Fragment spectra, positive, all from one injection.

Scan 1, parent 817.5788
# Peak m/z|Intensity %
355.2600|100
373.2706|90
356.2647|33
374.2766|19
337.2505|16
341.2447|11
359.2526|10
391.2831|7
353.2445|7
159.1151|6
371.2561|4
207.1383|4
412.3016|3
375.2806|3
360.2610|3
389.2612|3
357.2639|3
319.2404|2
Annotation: The ion is C48H81O10+. Retention time: 5.1 min.

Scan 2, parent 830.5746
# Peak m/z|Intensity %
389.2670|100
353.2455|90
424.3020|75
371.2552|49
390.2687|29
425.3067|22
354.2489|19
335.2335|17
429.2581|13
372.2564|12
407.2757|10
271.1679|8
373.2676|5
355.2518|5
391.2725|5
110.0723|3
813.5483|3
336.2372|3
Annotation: Ion formula probably C48H80NO10+. Another ion of the same compound would help confirm this. Confidence 0.55. Retention time: 5.1 min.
Fragment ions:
271.1679 C18H23O2+
353.2455 C24H33O2+
371.2552 C24H35O3+
389.2670 C24H37O4+
407.2757 C24H39O5+
429.2581 C33H33+

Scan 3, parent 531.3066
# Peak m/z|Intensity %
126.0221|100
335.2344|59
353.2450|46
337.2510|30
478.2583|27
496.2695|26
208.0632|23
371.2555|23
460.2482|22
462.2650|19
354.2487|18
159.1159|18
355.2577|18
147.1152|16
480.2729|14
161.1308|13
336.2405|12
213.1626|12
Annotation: Ion formula probably C26H47N2O7S+. Class: Steroids and steroid derivatives. Confidence 0.67. Retention time: 4.5 min.
Possible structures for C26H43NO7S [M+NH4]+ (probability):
CC(CCC(=O)NCCS(=O)(=O)O)C1CCC2C3C(=O)C(O)C4CC(O)CCC4(C)C3CCC12C (in silico) (0.14)
something else (0.86)
Fragment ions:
126.0221 C2H8NO3S+
159.1159 C12H15+
208.0632 C7H14NO4S+
213.1626 C16H21+
355.2577 C19H35N2O4+
371.2555 C24H35O3+
478.2583 C26H40NO5S+ loss of 2 H2O + NH3
496.2695 C26H42NO6S+ loss of H2O + NH3

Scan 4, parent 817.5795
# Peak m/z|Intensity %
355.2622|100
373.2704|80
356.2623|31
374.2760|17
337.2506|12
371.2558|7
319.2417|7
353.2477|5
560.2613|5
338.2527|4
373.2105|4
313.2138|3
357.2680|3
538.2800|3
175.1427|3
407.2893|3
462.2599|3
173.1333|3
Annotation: The ion is C48H81O10+. Retention time: 5.0 min.

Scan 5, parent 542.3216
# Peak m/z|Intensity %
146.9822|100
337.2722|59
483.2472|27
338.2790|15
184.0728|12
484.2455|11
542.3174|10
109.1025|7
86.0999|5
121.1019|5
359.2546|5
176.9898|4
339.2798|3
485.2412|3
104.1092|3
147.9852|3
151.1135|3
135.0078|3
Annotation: C26H50NNaO7P+; most likely C26H50NO7P as [M+Na]+. No structure assigned. Class: Glycerophospholipids. Confidence 0.97. Retention time: 6.3 min.
Fragment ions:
146.9822 C2H5NaO4P+
359.2546 C21H36NaO3+
483.2472 C23H41NaO7P+ loss of C3H9N
542.3174 C26H50NNaO7P+ (precursor)

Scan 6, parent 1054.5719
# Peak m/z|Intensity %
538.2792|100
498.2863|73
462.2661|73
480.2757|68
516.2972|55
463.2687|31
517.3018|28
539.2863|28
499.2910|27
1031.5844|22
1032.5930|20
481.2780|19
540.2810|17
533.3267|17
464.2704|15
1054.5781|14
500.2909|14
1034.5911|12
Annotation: The ion is C52H90N2NaO14S2+. What was isolated is the M+1 isotope of that ion. Confidence 0.98. Retention time: 4.6 min.

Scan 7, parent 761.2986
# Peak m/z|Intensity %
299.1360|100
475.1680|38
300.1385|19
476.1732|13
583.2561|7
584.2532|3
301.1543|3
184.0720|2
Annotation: [M+H]+ of C39H44N4O12; a weak lead is Bilirubin glucuronide, C=CC1=C(C)C(=Cc2[nH]c(Cc3[nH]c(C=C4NC(=O)C(C)=C4C=C)c(C)c3CCC(=O)O)c(CCC(=O)OC3OC(C(=O)O)C(O)C(O)C3O)c2C)NC1=O or something close to it. Class: Tetrapyrroles and derivatives. Confidence 0.53. Retention time: 5.8 min.
Possible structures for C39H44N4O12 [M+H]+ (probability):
Bilirubin glucuronide, C=CC1=C(C)C(=Cc2[nH]c(Cc3[nH]c(C=C4NC(=O)C(C)=C4C=C)c(C)c3CCC(=O)O)c(CCC(=O)OC3OC(C(=O)O)C(O)C(O)C3O)c2C)NC1=O (0.23)
mono(glucosyluronic acid)bilirubin, C=CC1=C(C)C(=Cc2[nH]c(Cc3[nH]c(C=C4NC(=O)C(C)=C4C=C)c(C)c3CCC(=O)OC3OC(C(=O)O)C(O)C(O)C3O)c(CCC(=O)O)c2C)NC1=O (0.21)
C=CC1=C(C)C(=Cc2[nH]c(Cc3[nH]c(C=C4NC(=O)C(C)=C4C=C)c(C)c3CCC(=O)O)c(CCC(=O)OC3C(O)C(O)OC(C(=O)O)C3O)c2C)NC1=O (0.03)
C=CC1=C(C)C(=Cc2[nH]c(Cc3[nH]c(C=C4NC(=O)C(C)=C4C=C)c(C)c3CCC(=O)O)c(CCC(=O)OC3C(O)OC(C(=O)O)C(O)C3O)c2C)NC1=O (0.03)
something else (0.50)

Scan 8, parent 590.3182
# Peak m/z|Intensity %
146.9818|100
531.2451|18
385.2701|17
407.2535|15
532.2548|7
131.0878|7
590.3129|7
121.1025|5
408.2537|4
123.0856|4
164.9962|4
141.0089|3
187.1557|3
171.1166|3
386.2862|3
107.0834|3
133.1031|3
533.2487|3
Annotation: Tentatively the lipid LPC 22:6 (C30H50NO7P, [M+Na]+). Confidence 0.63. Retention time: 6.4 min.
Fragment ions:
146.9818 C2H5NaO4P+
531.2451 C27H41NaO7P+ loss of C3H9N

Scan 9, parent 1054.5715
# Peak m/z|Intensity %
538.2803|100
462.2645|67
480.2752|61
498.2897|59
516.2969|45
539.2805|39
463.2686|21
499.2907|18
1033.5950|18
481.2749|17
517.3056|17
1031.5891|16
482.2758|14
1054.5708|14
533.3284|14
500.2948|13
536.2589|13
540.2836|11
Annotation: The ion is C52H90N2NaO14S2+. What was isolated is the M+1 isotope of that ion. Confidence 0.98. Retention time: 4.6 min.

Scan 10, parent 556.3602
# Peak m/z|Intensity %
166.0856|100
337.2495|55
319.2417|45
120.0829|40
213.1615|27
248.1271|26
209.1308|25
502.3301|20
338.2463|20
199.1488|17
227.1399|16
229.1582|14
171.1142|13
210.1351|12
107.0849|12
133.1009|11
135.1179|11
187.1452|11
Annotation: [M+H]+ of C33H49NO6, probably Phe-CA, CC(CCC(=O)NC(Cc1ccccc1)C(=O)O)C1CCC2C3C(O)CC4CC(O)CCC4(C)C3CC(O)C12C. Class: Steroids and steroid derivatives. Confidence 0.78. Retention time: 5.7 min.
Possible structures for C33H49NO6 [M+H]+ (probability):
Phe-CA, CC(CCC(=O)NC(Cc1ccccc1)C(=O)O)C1CCC2C3C(O)CC4CC(O)CCC4(C)C3CC(O)C12C (0.78)
something else (0.22)
Fragment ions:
107.0849 C8H11+
133.1009 C10H13+
166.0856 C9H12NO2+ from *NC(Cc1ccccc1)C(=O)O
199.1488 C15H19+
209.1308 C16H17+
229.1582 C16H21O+
248.1271 C14H18NO3+ from *C(C)CCC(=O)NC(Cc1ccccc1)C(=O)O
319.2417 C24H31+
338.2463 C23H32NO+
502.3301 C33H44NO3+ loss of 3 H2O

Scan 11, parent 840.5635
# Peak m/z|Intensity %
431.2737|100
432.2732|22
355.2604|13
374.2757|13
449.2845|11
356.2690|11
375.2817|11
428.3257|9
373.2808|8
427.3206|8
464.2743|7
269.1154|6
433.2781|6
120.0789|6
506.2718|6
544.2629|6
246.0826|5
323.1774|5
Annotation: Ion formula probably C48H80NaO10+. What was isolated is the M+1 isotope of that ion. Confidence 0.66. Retention time: 5.5 min.

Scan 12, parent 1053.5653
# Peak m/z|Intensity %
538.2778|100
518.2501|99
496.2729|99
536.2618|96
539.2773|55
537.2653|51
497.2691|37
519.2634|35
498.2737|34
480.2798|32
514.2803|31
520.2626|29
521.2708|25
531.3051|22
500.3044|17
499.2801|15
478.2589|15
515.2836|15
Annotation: Ion formula probably C52H90N2NaO14S2+. Confidence 0.81. Retention time: 4.5 min.

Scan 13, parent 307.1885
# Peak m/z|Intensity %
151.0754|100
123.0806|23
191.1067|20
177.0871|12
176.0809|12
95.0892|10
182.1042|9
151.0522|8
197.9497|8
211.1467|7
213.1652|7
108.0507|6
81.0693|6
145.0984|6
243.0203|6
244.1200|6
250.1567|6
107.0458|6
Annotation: C18H27O4+; most likely C18H26O4 as [M+H]+. No structure assigned. Confidence 0.75. Retention time: 4.8 min.
Possible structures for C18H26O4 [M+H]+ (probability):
5'-Carboxy-gamma-chromanol, Cc1c(O)cc2c(c1C)OC(C)(CCCC(C)C(=O)O)CC2 (0.48)
something else (0.52)
Fragment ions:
81.0693 C6H9+
123.0806 C8H11O+
151.0754 C9H11O2+
191.1067 C12H15O2+
211.1467 C16H19+ loss of C2H8O4

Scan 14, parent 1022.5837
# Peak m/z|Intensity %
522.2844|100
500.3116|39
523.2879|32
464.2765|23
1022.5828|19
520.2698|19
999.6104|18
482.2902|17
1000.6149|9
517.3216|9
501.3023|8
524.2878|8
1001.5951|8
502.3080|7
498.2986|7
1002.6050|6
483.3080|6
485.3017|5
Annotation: Ion formula probably C52H90N2NaO12S2+. What was isolated is the M+1 isotope of that ion. Retention time: 5.3 min.

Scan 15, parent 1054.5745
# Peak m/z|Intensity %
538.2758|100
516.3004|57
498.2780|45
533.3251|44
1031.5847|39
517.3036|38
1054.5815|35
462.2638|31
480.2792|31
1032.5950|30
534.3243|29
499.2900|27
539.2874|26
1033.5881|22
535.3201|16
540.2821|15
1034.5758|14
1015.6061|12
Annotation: The ion is C52H90N2NaO14S2+. What was isolated is the M+1 isotope of that ion. Retention time: 4.8 min.

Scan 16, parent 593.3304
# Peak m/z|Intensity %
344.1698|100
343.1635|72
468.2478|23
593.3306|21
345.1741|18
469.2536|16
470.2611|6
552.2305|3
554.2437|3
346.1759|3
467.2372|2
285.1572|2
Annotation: C33H45N4O6+; most likely C33H44N4O6 as [M+H]+. No structure assigned. Class: Tetrapyrroles and derivatives. Confidence 0.87. Retention time: 4.4 min.
Possible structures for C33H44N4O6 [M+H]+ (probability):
CCC1=C(C)C(=O)NC1CC1=NC(=Cc2[nH]c(CC3NC(=O)C(CC)C3C)c(C)c2CCC(=O)O)C(CCC(=O)O)=C1C (in silico) (0.12)
CCC=C(C)C(Cc1[nH]c(C=C2N=C(CC3NC(=O)C(C)=C3CC)C(C)=C2CCC(=O)O)c(CCC(=O)O)c1C)NC=O (0.04)
something else (0.84)
Fragment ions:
343.1635 C19H23N2O4+
344.1698 C14H24N4O6+•
468.2478 C26H34N3O5+
469.2536 C26H35N3O5+•
470.2611 C26H36N3O5+
593.3306 C33H45N4O6+ (precursor)

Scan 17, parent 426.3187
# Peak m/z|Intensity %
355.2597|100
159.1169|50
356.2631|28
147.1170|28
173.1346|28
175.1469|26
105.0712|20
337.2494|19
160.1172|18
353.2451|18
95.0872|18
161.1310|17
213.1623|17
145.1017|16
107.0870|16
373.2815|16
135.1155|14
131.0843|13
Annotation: C24H44NO5+; most likely C24H40O5 as [M+NH4]+. No structure assigned. Retention time: 5.1 min.

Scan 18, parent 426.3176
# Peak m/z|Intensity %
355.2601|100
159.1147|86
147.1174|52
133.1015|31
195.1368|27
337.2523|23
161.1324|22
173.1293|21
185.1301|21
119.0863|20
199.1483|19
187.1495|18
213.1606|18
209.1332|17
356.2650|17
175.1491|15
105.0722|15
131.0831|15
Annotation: The ion is C24H44NO5+. This scan alone may not settle the call. Retention time: 5.2 min.

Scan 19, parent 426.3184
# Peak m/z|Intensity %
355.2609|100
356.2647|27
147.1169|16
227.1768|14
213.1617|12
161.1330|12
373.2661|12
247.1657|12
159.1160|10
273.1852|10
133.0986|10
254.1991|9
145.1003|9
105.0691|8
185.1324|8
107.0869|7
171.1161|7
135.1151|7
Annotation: [M+NH4]+ of C24H40O5; a weak lead is cholic acid, CC(CCC(=O)O)C1CCC2C3C(O)CC4CC(O)CCC4(C)C3CC(O)C12C or something close to it. Class: Steroids and steroid derivatives. This scan alone may not settle the call. Confidence 0.61. Retention time: 5.4 min.
Possible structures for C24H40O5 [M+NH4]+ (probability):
6a,12a-Dihydroxylithocholic acid, CC(CCC(=O)O)C1CCC2C3CC(O)C4CC(O)CCC4(C)C3CC(O)C12C (0.12)
cholic acid, CC(CCC(=O)O)C1CCC2C3C(O)CC4CC(O)CCC4(C)C3CC(O)C12C (0.08)
1beta,3alpha,7alpha-Trihydroxy-5beta-cholan-24-oic Acid, CC(CCC(=O)O)C1CCC2C3C(O)CC4CC(O)CC(O)C4(C)C3CCC12C (0.04)
avicholic acid, CC(CCC(=O)O)C1C(O)CC2C3C(O)CC4CC(O)CCC4(C)C3CCC21C (0.04)
CC(CCC(=O)O)C1CCC2C3C(O)CC4CC(O)CCC4(C)C3C(O)CC12C (0.03)
something else (0.69)
Fragment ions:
105.0691 C8H9+
145.1003 C11H13+
147.1169 C11H15+
159.1160 C12H15+
161.1330 C12H17+
171.1161 C13H15+
185.1324 C14H17+
355.2609 C24H35O2+ loss of H9NO3

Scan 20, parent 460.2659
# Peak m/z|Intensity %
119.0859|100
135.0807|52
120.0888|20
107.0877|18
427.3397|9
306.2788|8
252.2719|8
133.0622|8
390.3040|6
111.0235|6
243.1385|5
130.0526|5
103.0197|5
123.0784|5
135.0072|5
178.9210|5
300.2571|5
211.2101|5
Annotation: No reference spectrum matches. Formula: undetermined. Fragments with one fitting formula: 135.0807 C9H11O+, 119.0859 C9H11+. Retention time: 6.0 min.

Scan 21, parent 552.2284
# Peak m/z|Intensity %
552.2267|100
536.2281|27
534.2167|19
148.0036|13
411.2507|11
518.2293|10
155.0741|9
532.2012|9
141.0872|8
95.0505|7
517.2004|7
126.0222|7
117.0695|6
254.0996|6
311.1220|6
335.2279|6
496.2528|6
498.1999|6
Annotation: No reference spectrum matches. Formula: undetermined. Mass differences fit 3 H2O to 498.1999. Fragments with one fitting formula: 117.0695 C9H9+. Retention time: 4.5 min.

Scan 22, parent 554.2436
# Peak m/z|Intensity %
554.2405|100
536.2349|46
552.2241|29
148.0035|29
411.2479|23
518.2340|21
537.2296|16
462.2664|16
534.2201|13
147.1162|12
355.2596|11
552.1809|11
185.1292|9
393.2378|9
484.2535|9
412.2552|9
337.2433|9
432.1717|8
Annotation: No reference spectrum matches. Formula: undetermined. Mass differences fit H2O to 536.2349. Fragments with one fitting formula: 147.1162 C11H15+. Retention time: 4.4 min.

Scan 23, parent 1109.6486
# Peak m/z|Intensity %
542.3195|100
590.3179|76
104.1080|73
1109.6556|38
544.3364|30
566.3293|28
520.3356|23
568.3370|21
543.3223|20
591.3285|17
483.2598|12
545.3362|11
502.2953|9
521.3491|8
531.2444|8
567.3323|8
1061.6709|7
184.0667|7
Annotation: The ion is C56H100N2NaO14P2+. Another ion of the same compound would help confirm this. Much of the strong signal is not assigned to this ion. Retention time: 6.4 min.

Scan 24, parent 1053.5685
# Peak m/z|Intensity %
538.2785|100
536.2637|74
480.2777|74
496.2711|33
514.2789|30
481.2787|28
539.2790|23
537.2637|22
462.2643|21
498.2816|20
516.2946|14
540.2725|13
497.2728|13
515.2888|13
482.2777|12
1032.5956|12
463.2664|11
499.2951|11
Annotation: Ion formula probably C52H90N2NaO14S2+. Confidence 0.65. Retention time: 4.4 min.

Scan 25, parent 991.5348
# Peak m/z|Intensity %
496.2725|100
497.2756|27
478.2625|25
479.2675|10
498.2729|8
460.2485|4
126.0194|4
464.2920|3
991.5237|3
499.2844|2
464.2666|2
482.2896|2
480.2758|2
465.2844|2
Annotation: Ion formula probably C52H83N2O12S2+. Another ion of the same compound would help confirm this. Confidence 0.61. Retention time: 4.5 min.
Fragment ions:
498.2729 C22H44NO9S+

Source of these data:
Source: Mus musculus
MS platform: maXis 4G
Material: gallbladder
Treatment: vehicle
Extract: methanol-water (7:3)
Data set: Bile acids gavage experiment
Keywords: bile acids, mice
Repository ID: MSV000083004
